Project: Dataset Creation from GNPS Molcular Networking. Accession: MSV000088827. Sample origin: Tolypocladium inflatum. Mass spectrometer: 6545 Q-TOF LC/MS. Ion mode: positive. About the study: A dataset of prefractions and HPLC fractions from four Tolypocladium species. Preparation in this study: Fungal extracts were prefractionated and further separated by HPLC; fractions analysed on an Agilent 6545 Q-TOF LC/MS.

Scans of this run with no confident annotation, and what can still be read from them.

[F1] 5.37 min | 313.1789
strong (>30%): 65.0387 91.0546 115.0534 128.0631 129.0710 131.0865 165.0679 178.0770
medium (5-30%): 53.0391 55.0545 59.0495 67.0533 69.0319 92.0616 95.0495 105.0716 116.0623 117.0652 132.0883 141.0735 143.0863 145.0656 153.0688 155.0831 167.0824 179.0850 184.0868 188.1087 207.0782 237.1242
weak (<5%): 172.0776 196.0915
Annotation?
The ion is C20H25O3+.
Candidates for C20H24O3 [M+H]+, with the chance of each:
- 0.32 trenbolone acetate, CC(=O)OC1CCC2C3CCC4=CC(=O)CCC4=C3C=CC12C
- 0.68 none of these
Annotated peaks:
- m/z 179.0850 C14H11+ (loss of C6H14O3)
- m/z 178.0770 C14H10+•
- m/z 145.0656 C10H9O+ (loss of C10H16O2)
- m/z 143.0863 C11H11+ (loss of C9H14O3)
- m/z 131.0865 C10H11+ (loss of C10H14O3)
- m/z 129.0710 C10H9+ (loss of C10H16O3)
- m/z 128.0631 C10H8+•
- m/z 116.0623 C9H8+•
- m/z 95.0495 C6H7O+
- m/z 92.0616 C7H8+•
- m/z 91.0546 C7H7+
- m/z 65.0387 C5H5+
- m/z 59.0495 C3H7O+
- m/z 55.0545 C4H7+
- m/z 53.0391 C4H5+

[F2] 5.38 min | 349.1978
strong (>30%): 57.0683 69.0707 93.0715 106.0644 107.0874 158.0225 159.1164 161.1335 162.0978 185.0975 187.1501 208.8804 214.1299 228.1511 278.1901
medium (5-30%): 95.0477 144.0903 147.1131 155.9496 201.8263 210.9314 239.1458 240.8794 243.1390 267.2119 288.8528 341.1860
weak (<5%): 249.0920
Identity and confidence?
Low-mass fragments fit 159.1164 C12H15+, 147.1131 C6H15N2O2+, 69.0707 C5H9+. No confident formula. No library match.

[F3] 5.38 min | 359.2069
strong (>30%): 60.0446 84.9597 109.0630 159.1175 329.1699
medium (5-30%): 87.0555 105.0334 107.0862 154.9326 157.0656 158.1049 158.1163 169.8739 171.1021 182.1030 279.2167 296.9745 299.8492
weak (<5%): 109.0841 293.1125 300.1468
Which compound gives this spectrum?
Low-mass fragments fit 171.1021 C9H15O3+, 159.1175 C12H15+, 107.0862 C8H11+, 87.0555 C3H7N2O+, 60.0446 C2H6NO+. No confident formula. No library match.

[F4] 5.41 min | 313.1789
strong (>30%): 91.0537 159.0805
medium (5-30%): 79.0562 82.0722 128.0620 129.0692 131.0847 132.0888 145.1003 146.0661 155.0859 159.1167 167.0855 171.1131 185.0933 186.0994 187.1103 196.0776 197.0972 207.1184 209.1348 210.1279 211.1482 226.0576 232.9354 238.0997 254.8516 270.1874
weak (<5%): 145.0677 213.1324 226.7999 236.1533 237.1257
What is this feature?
Ion C20H25O3+, likely [M+H]+ of C20H24O3; structure open.
Annotated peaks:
- m/z 238.0997 C16H14O2+•
- m/z 211.1482 C16H19+ (loss of C4H6O3)
- m/z 197.0972 C14H13O+ (loss of C6H12O2)
- m/z 167.0855 C13H11+ (loss of C7H14O3)
- m/z 159.1167 C12H15+ (loss of C8H10O3)
- m/z 159.0805 C11H11O+ (loss of C9H14O2)
- m/z 155.0859 C12H11+ (loss of C8H14O3)
- m/z 131.0847 C10H11+ (loss of C10H14O3)
- m/z 129.0692 C10H9+ (loss of C10H16O3)
- m/z 128.0620 C10H8+•
- m/z 91.0537 C7H7+

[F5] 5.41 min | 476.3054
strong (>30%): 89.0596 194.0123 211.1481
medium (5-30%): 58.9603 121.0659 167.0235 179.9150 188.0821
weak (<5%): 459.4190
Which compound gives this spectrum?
Likely decaethylene glycol, OCCOCCOCCOCCOCCOCCOCCOCCOCCOCCO (C20H42O11, [M+NH4]+).
Candidates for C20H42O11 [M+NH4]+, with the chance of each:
- 0.75 decaethylene glycol, OCCOCCOCCOCCOCCOCCOCCOCCOCCOCCO
- 0.25 none of these
Annotated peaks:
- m/z 211.1481 C16H19+
- m/z 121.0659 C8H9O+
- m/z 89.0596 C4H9O2+

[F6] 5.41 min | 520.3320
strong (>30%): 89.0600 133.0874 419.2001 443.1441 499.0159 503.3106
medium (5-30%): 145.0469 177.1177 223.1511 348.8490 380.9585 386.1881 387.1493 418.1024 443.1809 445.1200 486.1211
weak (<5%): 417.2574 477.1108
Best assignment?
Ion formula probably C22H50NO12+. Much of the strong signal is not assigned to this ion.

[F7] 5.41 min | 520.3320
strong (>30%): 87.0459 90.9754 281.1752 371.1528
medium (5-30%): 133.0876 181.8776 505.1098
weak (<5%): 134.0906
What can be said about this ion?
Ion formula probably C22H50NO12+. Much of the strong signal is not assigned to this ion.

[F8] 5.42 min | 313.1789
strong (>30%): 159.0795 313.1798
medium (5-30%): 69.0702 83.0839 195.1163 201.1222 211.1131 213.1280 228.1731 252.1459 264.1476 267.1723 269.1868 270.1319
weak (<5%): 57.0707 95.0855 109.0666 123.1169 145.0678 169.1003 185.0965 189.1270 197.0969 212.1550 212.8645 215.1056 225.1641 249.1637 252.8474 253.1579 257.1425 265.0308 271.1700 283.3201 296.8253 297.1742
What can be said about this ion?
Ion C20H25O3+, likely [M+H]+ of C20H24O3; structure open.

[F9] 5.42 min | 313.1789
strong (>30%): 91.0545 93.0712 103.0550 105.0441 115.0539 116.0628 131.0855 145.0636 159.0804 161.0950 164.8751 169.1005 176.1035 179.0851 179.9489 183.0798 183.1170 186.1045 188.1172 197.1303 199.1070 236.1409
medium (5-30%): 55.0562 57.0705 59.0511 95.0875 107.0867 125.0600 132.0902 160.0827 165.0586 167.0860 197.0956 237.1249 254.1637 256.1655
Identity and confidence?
Ion C20H25O3+, likely [M+H]+ of C20H24O3; structure open.
Candidates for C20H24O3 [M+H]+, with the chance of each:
- 0.20 C#CC1(O)CCC2C3CC(O)c4cc(O)ccc4C3CCC21C
- 0.80 none of these
Annotated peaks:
- m/z 236.1409 C14H20O3+•
- m/z 197.0956 C14H13O+ (loss of C6H12O2)
- m/z 186.1045 C13H14O+•
- m/z 183.1170 C14H15+ (loss of C6H10O3)
- m/z 183.0798 C13H11O+ (loss of C7H14O2)
- m/z 179.0851 C14H11+ (loss of C6H14O3)
- m/z 169.1005 C13H13+ (loss of C7H12O3)
- m/z 167.0860 C13H11+ (loss of C7H14O3)
- m/z 159.0804 C11H11O+ (loss of C9H14O2)
- m/z 131.0855 C10H11+ (loss of C10H14O3)
- m/z 125.0600 C7H9O2+ (loss of C13H16O)
- m/z 116.0628 C9H8+•
- m/z 115.0539 C9H7+ (loss of C11H18O3)
- m/z 107.0867 C8H11+
- m/z 103.0550 C8H7+
- m/z 91.0545 C7H7+
- m/z 57.0705 C4H9+

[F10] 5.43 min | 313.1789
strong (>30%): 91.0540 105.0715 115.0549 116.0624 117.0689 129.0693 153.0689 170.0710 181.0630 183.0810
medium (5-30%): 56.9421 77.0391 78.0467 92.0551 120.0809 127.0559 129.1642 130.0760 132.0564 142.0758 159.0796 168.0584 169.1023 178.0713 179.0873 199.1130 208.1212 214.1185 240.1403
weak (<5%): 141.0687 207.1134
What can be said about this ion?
Low-mass fragments fit 129.1642 C9H21+, 120.0809 C8H10N+, 115.0549 C9H7+, 91.0540 C7H7+, 77.0391 C6H5+. No confident formula. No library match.

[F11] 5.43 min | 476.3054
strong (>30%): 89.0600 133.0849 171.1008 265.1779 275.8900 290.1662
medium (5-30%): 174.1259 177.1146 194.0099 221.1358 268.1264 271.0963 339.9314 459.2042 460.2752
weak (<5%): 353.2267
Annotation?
Ion formula probably C20H46NO11+. This scan alone may not settle the call.

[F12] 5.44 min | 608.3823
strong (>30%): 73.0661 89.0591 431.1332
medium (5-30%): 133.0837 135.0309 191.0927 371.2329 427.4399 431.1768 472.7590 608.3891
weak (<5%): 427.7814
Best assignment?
Likely HO-PEG13-OH, OCCOCCOCCOCCOCCOCCOCCOCCOCCOCCOCCOCCOCCO (C26H54O14, [M+NH4]+).

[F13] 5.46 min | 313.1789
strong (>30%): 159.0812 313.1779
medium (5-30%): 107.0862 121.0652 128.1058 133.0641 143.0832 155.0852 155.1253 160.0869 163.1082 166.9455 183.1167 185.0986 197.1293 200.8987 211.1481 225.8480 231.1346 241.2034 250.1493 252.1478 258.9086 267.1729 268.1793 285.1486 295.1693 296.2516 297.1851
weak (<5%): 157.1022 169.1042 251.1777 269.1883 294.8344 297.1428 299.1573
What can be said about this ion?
Precursor loses H2O to 295.1693. Low-mass fragments fit 163.1082 C6H15N2O3+, 155.0852 C12H11+, 121.0652 C8H9O+, 107.0862 C8H11+. No confident formula. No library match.

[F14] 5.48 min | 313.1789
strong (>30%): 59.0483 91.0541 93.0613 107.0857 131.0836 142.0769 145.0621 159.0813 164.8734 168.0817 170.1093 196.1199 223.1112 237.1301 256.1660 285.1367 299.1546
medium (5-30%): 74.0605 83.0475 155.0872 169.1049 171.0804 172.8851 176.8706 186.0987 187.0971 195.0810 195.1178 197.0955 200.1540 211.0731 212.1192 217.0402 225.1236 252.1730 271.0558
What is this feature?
The ion is C20H25O3+. Much of the strong signal is not assigned to this ion.

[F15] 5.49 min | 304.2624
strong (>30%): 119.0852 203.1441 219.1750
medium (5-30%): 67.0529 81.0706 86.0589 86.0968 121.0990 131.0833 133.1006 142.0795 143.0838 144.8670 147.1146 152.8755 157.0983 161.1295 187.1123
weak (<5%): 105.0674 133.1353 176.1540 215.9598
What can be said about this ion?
Ion C20H34NO+, likely [M+H]+ of C20H33NO; structure open.
Candidates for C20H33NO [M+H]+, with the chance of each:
- 0.17 2,6-ditert-butyl-4-(piperidin-1-ylmethyl)phenol, CC(C)(C)c1cc(CN2CCCCC2)cc(C(C)(C)C)c1O
- 0.04 2,6-ditert-butyl-4-[(cyclopentylamino)methyl]phenol, CC(C)(C)c1cc(CNC2CCCC2)cc(C(C)(C)C)c1O
- 0.79 none of these
Annotated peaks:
- m/z 219.1750 C15H23O+ (loss of C5H11N)
- m/z 203.1441 C14H19O+ (loss of C6H15N)
- m/z 133.1006 C10H13+ (loss of C10H21NO)
- m/z 119.0852 C9H11+ (loss of C11H23NO)
- m/z 86.0968 C5H12N+
- m/z 81.0706 C6H9+

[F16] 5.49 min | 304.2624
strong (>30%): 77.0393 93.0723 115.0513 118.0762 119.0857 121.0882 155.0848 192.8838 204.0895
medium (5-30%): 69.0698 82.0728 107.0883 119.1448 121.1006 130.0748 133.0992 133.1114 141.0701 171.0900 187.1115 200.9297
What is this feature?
Ion formula probably C20H34NO+. Much of the strong signal is not assigned to this ion.
